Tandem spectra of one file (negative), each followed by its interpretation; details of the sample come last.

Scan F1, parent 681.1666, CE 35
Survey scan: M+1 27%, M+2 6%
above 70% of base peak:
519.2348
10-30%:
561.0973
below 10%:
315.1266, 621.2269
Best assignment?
The ion is C30H33O18-. This scan alone may not settle the call. Much of the strong signal is not assigned to this ion. RT = 2363 s

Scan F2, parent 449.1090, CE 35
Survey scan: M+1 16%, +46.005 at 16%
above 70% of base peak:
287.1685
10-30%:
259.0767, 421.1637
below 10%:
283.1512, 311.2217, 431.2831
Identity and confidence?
Tentative composition C21H21O11-. This scan alone may not settle the call. Much of the strong signal is not assigned to this ion. RT = 2363 s

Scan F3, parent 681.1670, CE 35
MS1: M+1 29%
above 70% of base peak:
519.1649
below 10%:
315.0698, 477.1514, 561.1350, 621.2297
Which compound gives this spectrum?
Ion C30H33O18-, likely [M-H]- of C30H34O18; structure open. This scan alone may not settle the call. RT = 2365 s

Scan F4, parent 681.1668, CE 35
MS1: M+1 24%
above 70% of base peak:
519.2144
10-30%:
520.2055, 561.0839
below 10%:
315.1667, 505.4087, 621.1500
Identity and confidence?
The ion is C30H33O18-. This scan alone may not settle the call. Much of the strong signal is not assigned to this ion. RT = 2367 s

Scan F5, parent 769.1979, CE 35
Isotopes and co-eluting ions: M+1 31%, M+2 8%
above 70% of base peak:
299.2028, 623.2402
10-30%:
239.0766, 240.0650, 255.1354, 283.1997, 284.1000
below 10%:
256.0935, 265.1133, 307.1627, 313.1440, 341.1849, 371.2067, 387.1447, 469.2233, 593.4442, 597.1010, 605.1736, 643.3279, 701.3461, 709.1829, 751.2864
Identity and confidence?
Tentative composition C37H37O18-. This scan alone may not settle the call. Much of the strong signal is not assigned to this ion. RT = 2369 s

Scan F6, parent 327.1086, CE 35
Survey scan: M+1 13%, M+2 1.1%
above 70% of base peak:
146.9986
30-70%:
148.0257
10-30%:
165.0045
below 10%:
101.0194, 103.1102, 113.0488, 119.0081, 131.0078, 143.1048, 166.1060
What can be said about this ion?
The ion is C15H19O8-. This scan alone may not settle the call. Much of the strong signal is not assigned to this ion. RT = 2370 s

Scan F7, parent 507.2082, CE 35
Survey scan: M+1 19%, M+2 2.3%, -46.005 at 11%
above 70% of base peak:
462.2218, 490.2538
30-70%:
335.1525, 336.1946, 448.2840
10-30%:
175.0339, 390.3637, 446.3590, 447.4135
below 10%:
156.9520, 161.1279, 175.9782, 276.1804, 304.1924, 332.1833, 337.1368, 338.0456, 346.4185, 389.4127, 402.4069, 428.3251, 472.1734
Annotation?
The ion is C22H35O13-. This scan alone may not settle the call. Much of the strong signal is not assigned to this ion. RT = 2371 s

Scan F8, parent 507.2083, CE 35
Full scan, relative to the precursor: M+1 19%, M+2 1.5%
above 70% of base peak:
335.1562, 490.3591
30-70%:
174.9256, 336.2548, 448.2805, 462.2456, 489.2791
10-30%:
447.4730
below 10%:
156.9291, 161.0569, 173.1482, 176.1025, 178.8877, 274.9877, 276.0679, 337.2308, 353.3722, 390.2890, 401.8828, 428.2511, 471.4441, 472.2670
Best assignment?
The ion is C22H35O13-. This scan alone may not settle the call. Much of the strong signal is not assigned to this ion. RT = 2373 s

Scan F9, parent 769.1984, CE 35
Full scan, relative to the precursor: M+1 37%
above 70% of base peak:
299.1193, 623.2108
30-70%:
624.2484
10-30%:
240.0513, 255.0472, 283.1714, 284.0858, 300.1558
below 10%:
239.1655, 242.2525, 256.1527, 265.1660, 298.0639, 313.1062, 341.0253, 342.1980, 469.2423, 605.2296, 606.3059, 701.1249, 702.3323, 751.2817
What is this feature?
Tentative composition C37H37O18-. This scan alone may not settle the call. Much of the strong signal is not assigned to this ion. RT = 2373 s

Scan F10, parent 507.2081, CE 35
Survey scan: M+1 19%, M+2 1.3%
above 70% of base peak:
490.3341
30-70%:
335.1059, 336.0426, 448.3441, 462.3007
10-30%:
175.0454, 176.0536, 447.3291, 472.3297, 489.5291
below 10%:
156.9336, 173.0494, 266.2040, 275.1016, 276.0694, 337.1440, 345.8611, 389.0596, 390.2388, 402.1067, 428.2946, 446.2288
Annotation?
The ion is C22H35O13-. This scan alone may not settle the call. Much of the strong signal is not assigned to this ion. RT = 2375 s

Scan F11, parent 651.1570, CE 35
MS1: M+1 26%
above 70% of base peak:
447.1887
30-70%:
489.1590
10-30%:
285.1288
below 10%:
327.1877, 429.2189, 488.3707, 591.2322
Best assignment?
The ion is C29H31O17-. This scan alone may not settle the call. Much of the strong signal is not assigned to this ion. RT = 2377 s

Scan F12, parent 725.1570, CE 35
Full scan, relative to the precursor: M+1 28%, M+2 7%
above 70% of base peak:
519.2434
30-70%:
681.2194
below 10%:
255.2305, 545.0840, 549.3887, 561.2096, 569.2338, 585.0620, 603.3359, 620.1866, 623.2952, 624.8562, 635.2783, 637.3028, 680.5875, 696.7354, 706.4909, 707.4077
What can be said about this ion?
Tentative composition C31H33O20-. This scan alone may not settle the call. Much of the strong signal is not assigned to this ion. RT = 2377 s

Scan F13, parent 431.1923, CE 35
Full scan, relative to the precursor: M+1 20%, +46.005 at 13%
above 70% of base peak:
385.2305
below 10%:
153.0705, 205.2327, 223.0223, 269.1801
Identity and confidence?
The ion is C20H31O10-. This scan alone may not settle the call. Much of the strong signal is not assigned to this ion. RT = 2379 s

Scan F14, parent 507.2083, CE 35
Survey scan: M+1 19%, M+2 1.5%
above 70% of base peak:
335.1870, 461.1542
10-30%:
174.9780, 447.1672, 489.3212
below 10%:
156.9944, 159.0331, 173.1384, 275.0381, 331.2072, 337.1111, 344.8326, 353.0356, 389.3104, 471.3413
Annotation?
The ion is C22H35O13-. This scan alone may not settle the call. Much of the strong signal is not assigned to this ion. RT = 2381 s

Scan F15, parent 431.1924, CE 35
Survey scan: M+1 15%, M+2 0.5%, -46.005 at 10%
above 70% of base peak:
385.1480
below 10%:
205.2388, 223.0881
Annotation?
The ion is C20H31O10-. This scan alone may not settle the call. RT = 2381 s

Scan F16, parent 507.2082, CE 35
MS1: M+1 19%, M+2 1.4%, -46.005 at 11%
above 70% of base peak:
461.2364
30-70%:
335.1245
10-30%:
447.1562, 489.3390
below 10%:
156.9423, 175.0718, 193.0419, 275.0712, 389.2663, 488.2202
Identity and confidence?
The ion is C22H35O13-. This scan alone may not settle the call. Much of the strong signal is not assigned to this ion. RT = 2383 s

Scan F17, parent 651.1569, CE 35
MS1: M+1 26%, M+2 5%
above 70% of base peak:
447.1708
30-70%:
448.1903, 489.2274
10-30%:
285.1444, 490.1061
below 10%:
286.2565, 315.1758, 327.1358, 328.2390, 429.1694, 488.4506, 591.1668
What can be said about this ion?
The ion is C29H31O17-. This scan alone may not settle the call. Much of the strong signal is not assigned to this ion. RT = 2383 s

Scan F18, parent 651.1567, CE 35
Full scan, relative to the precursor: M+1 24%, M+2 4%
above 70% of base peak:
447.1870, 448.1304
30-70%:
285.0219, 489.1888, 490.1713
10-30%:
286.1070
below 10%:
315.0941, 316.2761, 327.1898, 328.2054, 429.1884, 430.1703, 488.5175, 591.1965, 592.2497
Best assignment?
The ion is C29H31O17-. This scan alone may not settle the call. Much of the strong signal is not assigned to this ion. RT = 2386 s

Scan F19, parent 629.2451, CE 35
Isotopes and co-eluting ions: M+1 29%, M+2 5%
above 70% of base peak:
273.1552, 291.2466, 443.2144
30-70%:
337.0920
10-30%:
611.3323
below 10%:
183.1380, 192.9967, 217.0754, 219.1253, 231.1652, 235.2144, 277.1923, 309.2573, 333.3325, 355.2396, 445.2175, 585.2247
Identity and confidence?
Tentative composition C29H41O15-. This scan alone may not settle the call. Much of the strong signal is not assigned to this ion. RT = 2388 s

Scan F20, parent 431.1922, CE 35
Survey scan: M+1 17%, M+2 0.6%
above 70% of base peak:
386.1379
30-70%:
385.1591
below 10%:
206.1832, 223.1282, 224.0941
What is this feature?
Tentative composition C20H31O10-. This scan alone may not settle the call. Much of the strong signal is not assigned to this ion. RT = 2388 s

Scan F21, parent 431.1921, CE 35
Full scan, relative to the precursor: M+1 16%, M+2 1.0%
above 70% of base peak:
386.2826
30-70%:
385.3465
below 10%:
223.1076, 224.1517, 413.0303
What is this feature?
Tentative composition C20H31O10-. This scan alone may not settle the call. Much of the strong signal is not assigned to this ion. RT = 2390 s

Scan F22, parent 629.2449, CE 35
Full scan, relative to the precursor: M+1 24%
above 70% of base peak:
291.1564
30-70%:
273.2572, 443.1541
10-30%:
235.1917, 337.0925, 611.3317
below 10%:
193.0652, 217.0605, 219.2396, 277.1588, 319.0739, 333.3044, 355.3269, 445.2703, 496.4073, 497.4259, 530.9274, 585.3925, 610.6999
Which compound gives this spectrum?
Tentative composition C29H41O15-. RT = 2391 s

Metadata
Listed for the study as a whole: Petroselinum crispum, blank sample
Mass spectrometer: LTQ-FT (Thermo Fisher Scientific)
Sample metadata: treatment: greenhouse grown, 34S labeled; cultivar: Paramount; tissue: shoot
Title: LC-MS analysis of parsley
